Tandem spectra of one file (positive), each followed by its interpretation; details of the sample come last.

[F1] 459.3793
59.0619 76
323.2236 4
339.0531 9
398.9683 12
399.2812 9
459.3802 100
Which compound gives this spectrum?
Tentative composition C25H51N2O5+. Another ion of the same compound would help confirm this. Observed at 254 s.

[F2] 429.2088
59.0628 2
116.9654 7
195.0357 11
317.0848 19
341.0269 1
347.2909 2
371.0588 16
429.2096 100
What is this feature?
Tentative composition C20H38NaO4S2+. Another ion of the same compound would help confirm this. Observed at 247 s.

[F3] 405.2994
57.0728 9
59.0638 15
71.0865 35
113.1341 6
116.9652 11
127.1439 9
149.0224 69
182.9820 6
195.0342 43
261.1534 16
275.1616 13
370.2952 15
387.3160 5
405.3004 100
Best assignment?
Composition C25H41O4+; not identified further. A better scan would help confirm this. Observed at 267 s.

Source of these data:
Species: Homo sapiens
This injection: material: fasted plasma; clinical group: bipolar disorder (type I); method: positive mode QTOF
Project: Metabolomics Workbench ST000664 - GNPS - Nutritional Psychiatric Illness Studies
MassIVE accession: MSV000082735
